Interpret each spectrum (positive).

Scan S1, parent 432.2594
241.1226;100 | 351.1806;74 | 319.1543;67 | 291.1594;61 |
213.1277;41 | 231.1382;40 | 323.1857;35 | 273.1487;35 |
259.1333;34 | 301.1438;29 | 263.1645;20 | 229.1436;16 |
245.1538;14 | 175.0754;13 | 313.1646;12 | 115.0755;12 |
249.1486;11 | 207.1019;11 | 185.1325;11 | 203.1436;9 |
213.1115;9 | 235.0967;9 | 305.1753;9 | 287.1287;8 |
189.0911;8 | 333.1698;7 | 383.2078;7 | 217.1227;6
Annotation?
Fragments with one fitting formula: 115.0755 C6H11O2+. tR 10.4 min.

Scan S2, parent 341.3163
296.2590;100 C18H34NO2+ loss of C2H7N | 279.2322;86 | 261.2216;33 | 95.0856;29 C7H11+ |
81.0701;26 C6H9+ | 155.1432;22 C10H19O+ | 243.2109;18 | 121.1013;15 C9H13+ |
278.2482;15 C18H32NO+ loss of C2H9NO | 109.1013;13 C8H13+ | 251.2371;12 C17H31O+ loss of C3H10N2O | 233.2267;12 C17H29+ |
135.1168;12 C10H15+ | 153.1275;10 C10H17O+ | 107.0856;9 C8H11+ | 123.1169;8 C9H15+ |
296.2939;8 | 137.1326;8 C10H17+ | 141.1273;8 C9H17O+ | 93.0700;7 C7H9+ |
83.0850;6 C6H11+ | 161.1327;6 C12H17+ | 149.1328;5 C11H17+ | 97.1012;5 C7H13+ |
147.1169;5 C11H15+ | 196.1700;5 C12H22NO+ | 173.1322;5 C13H17+ | 142.1227;5 C8H16NO+
Identity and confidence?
Tentative composition C20H41N2O2+. This ion alone may not settle the call. tR 10.4 min.

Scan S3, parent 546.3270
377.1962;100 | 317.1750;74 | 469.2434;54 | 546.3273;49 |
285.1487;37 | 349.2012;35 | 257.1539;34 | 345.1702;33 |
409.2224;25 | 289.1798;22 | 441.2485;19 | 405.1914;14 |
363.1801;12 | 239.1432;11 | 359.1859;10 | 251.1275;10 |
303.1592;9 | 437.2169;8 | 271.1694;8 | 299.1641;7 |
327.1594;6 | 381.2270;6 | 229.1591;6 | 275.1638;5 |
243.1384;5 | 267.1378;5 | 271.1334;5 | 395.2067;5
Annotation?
Tentative composition C27H48NO10+. Much of the strong signal is not assigned to this ion. tR 10.3 min.

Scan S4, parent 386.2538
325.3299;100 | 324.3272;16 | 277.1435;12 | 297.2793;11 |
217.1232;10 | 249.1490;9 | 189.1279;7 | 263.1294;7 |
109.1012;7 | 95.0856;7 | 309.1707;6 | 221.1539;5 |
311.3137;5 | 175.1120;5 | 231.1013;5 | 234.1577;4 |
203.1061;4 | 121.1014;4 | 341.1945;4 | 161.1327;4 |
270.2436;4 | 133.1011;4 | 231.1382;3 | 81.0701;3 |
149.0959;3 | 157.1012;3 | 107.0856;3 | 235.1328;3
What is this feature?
Tentative composition C20H36NO6+. This scan alone may not settle the call. Much of the strong signal is not assigned to this ion. tR 10.3 min.

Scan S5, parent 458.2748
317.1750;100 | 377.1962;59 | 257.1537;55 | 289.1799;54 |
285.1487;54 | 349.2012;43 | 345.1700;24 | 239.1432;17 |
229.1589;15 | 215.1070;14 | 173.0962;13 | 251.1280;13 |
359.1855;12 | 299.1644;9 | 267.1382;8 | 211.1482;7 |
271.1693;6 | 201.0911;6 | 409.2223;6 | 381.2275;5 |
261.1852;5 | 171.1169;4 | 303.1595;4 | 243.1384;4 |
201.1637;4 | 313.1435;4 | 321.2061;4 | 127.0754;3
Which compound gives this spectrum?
Ion C23H40NO8+, likely [M+NH4]+ of C23H36O8; structure open. Much of the strong signal is not assigned to this ion. tR 10.4 min.

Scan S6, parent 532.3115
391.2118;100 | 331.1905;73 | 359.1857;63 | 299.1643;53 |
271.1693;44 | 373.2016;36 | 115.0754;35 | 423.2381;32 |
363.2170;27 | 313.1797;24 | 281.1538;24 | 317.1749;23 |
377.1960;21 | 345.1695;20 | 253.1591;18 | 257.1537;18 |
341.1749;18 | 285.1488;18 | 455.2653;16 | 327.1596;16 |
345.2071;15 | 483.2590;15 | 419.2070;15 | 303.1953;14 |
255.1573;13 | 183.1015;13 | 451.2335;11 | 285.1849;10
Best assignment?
Tentative composition C26H46NO10+. This scan alone may not settle the call. Much of the strong signal is not assigned to this ion. tR 10.5 min.

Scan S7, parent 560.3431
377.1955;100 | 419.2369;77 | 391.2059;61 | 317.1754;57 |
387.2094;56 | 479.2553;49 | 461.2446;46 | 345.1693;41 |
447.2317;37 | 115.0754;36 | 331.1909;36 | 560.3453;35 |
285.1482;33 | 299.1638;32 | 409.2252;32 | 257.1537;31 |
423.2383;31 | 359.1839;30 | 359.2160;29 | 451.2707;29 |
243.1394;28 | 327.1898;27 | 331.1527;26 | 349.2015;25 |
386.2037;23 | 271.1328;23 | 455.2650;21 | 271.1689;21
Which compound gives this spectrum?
Fragments with one fitting formula: 115.0754 C6H11O2+. tR 10.6 min.

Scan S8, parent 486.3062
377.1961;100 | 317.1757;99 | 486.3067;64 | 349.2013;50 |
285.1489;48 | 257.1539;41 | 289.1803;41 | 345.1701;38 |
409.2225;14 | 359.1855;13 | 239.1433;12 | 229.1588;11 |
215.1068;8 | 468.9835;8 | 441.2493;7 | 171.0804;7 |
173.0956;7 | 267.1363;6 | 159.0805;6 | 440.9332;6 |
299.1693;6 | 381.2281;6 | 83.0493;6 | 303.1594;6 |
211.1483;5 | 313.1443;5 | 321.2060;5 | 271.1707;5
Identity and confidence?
Tentative composition C25H44NO8+. This scan alone may not settle the call. Much of the strong signal is not assigned to this ion. tR 10.4 min.

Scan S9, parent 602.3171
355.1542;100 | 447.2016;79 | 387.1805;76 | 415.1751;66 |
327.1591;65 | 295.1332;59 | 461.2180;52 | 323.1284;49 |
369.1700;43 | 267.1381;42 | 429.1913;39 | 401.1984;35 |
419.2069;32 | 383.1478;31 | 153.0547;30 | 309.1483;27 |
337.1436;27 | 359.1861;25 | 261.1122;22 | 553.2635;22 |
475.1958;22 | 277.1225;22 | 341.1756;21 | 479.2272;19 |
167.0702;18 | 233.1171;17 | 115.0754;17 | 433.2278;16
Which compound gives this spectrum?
Fragments with one fitting formula: 153.0547 C8H9O3+, 115.0754 C6H11O2+. tR 10.4 min.

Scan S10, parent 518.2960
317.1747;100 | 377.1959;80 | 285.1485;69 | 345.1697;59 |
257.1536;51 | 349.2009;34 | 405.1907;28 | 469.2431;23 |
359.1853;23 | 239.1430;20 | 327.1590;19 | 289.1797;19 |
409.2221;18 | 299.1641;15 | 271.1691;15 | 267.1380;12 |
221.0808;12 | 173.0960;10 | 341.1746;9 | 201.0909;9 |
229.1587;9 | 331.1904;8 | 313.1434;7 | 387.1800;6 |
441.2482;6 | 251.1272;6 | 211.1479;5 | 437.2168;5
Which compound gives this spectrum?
Ion formula C25H44NO10+; adduct and structure open. This scan alone may not settle the call. Much of the strong signal is not assigned to this ion. tR 10.3 min.

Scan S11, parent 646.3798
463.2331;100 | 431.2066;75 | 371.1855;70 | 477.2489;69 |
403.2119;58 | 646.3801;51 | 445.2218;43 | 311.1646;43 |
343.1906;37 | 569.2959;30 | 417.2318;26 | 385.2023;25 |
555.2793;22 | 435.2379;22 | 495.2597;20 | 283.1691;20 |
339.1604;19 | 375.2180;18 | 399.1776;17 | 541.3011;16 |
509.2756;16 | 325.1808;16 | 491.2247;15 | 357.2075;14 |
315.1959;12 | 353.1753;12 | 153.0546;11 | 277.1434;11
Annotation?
Tentative composition C32H56NO12+. This scan alone may not settle the call. Much of the strong signal is not assigned to this ion. tR 10.5 min.

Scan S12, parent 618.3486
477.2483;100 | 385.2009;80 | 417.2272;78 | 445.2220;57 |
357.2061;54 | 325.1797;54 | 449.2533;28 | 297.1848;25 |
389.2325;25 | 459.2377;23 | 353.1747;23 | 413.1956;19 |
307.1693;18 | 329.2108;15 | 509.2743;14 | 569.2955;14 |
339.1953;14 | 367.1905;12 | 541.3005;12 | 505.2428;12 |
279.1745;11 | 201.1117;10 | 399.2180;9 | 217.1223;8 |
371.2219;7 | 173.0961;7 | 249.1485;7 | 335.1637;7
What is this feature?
Ion formula C30H52NO12+; adduct and structure open. This scan alone may not settle the call. Much of the strong signal is not assigned to this ion. tR 10.5 min.

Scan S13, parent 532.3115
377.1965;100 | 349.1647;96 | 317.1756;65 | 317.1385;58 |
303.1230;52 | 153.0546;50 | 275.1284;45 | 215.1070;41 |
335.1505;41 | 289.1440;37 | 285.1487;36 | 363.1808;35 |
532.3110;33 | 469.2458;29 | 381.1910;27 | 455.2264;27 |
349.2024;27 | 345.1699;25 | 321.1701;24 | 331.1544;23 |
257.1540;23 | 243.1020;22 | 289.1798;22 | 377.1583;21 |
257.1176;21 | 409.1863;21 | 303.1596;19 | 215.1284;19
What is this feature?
Tentative composition C26H46NO10+. This scan alone may not settle the call. Much of the strong signal is not assigned to this ion. tR 10.3 min.

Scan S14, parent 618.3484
201.1121;100 C10H17O4+ | 111.0441;65 C6H7O2+ | 129.0546;56 C6H9O3+ | 183.1016;37 C10H15O3+ |
101.0597;22 C5H9O2+ | 401.2171;20 C20H33O8+ | 147.0652;14 C6H11O4+ | 255.1592;12 C14H23O4+ |
329.1596;11 C16H25O7+ | 601.3224;8 C30H49O12+ loss of NH3 | 83.0493;6 C5H7O+ | 383.2068;5 C20H31O7+ |
529.2647;4 C26H41O11+ loss of C4H11NO | 311.1492;3 | 511.2542;2 | 165.0910;2 |
583.3103;1 | 221.0810;1 | 175.0752;1 | 119.0855;1
Annotation?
Likely (AA-BD)3 cyclic, O=C1CCCCC(=O)OCCCCOC(=O)CCCCC(=O)OCCCCOC(=O)CCCCC(=O)OCCCCO1 (C30H48O12, [M+NH4]+). Likely class: Carboxylic acids and derivatives. tR 10.3 min.
Structure candidates for C30H48O12 [M+NH4]+, most likely first: (AA-BD)3 cyclic, O=C1CCCCC(=O)OCCCCOC(=O)CCCCC(=O)OCCCCOC(=O)CCCCC(=O)OCCCCO1 82%; not listed 18%

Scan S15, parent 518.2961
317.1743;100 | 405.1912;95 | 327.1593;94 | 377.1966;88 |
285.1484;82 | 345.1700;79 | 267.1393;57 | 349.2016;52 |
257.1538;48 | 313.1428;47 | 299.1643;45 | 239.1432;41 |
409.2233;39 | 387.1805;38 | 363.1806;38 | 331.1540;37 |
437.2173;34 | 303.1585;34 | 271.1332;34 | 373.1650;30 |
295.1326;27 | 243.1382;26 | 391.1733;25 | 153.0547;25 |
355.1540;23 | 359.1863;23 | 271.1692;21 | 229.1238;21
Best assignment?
Ion formula C25H44NO10+; adduct and structure open. This scan alone may not settle the call. Much of the strong signal is not assigned to this ion. tR 10.4 min.

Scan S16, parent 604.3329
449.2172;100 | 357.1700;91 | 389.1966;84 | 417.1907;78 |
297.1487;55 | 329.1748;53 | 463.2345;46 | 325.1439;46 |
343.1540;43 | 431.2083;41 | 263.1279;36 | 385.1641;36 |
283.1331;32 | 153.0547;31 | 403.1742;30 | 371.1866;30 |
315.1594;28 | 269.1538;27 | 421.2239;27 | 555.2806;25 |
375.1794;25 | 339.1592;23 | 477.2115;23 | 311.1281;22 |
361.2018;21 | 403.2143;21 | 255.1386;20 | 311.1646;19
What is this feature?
Fragments with one fitting formula: 153.0547 C8H9O3+. tR 10.4 min.

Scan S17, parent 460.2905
115.0755;100 C6H11O2+ | 277.1439;20 | 291.1592;19 | 309.1699;15 |
249.1490;14 C15H21O3+ | 229.1441;14 C12H21O4+ | 217.1222;12 C14H17O2+ | 355.2124;11 C19H31O6+ |
383.2052;10 | 460.2902;10 precursor | 323.1855;10 | 351.1796;9 |
263.1632;9 | 203.1070;9 C13H15O2+ | 263.1283;9 | 175.1120;9 C12H15O+ |
113.0598;9 C6H9O2+ | 329.1969;8 C17H29O6+ | 231.1384;8 C15H19O2+ | 189.1272;7 C13H17O+ |
97.0650;7 C6H9O+ | 235.1330;7 C14H19O3+ | 129.0912;7 C7H13O2+ | 213.1126;7 C11H17O4+ |
245.1174;6 C15H17O3+ | 369.1903;6 | 203.1431;5 C14H19O+ | 259.1329;5
What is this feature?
Tentative composition C23H42NO8+. This ion alone may not settle the call. tR 10.3 min.

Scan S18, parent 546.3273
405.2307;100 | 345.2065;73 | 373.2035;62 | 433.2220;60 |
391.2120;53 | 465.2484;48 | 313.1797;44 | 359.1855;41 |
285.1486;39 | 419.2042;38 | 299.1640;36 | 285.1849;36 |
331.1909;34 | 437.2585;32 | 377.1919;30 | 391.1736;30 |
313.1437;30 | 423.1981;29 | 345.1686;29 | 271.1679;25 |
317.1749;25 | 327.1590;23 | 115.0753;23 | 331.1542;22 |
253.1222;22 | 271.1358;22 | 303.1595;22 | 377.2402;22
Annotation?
Fragments with one fitting formula: 115.0753 C6H11O2+. tR 10.5 min.

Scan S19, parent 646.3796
201.1123;100 C10H17O4+ | 646.3810;58 precursor | 129.0547;43 C6H9O3+ | 111.0442;40 C6H7O2+ |
401.2177;33 C20H33O8+ | 183.1019;30 C10H15O3+ | 147.0653;19 C6H11O4+ | 601.3240;18 C30H49O12+ loss of C2H7N |
101.0598;17 C5H9O2+ | 329.1600;15 C16H25O7+ | 255.1590;12 C14H23O4+ | 529.2664;8 C26H41O11+ |
383.2075;6 C20H31O7+ | 135.0806;4 C9H11O+ | 83.0492;4 | 583.3144;3 |
311.1498;3 | 582.2437;2 | 426.2870;2 | 318.7771;2 |
308.2224;2 | 118.0579;2 | 99.0440;2
Identity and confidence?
Tentative composition C32H56NO12+. tR 10.3 min.
Structure candidates for C32H52O12 [M+NH4]+, most likely first: O=C1CCCCCCC(=O)OCCCCOC(=O)CCCCC(=O)OCCCCOC(=O)CCCCC(=O)OCCCCO1 (in silico) 10%; not listed 90%

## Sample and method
Source given for the study: environmental samples
Mass spectrometer: Q Exactive
Study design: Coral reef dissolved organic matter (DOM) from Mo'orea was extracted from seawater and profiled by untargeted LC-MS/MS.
Method: Q Exactive LC-MS/MS, PPL extract
Material: seawater DOM (PPL extract)
Setting: coral reef, Mo'orea
Title: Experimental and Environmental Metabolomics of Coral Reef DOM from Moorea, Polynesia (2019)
